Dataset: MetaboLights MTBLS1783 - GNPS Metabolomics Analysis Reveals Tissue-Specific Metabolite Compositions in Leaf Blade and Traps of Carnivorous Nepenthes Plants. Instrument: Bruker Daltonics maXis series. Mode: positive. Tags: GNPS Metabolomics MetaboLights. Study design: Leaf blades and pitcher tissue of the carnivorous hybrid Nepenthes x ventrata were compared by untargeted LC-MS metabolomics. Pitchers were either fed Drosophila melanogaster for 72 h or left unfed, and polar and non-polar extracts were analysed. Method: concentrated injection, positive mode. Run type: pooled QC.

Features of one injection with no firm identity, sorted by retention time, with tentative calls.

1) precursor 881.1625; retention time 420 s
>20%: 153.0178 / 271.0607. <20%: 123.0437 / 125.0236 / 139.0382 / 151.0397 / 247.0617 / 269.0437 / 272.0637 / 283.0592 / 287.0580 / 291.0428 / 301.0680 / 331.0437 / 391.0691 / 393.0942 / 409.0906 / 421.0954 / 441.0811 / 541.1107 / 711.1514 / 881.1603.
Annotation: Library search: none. No confident formula. Low-mass fragments fit 125.0236 C6H5O3+, 123.0437 C7H7O2+.

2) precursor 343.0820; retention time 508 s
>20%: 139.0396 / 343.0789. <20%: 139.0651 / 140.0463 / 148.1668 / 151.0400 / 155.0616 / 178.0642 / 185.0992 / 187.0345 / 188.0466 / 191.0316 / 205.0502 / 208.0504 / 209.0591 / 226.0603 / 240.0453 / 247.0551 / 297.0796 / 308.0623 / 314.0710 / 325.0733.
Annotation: Tentative composition C18H15O7+. This scan alone may not settle the call.
Fragment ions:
  343.0789: precursor
  209.0591: C14H9O2+ loss of C4H6O5
  139.0396: C7H7O3+

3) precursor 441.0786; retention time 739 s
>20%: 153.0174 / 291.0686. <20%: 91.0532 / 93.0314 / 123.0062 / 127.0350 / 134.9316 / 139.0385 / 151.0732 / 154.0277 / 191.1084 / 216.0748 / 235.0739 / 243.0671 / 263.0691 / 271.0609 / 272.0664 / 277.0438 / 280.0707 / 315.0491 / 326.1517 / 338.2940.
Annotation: Tentative composition C20H18NaO10+.
Fragment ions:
  315.0491: C16H11O7+ loss of C4H7NaO3
  271.0609: C15H11O5+ loss of C5H7NaO5
  263.0691: C17H11O3+ loss of C3H7NaO7
  235.0739: C16H11O2+
  153.0174: C7H5O4+
  139.0385: C7H7O3+
  93.0314: C4H6NaO+
  91.0532: C7H7+
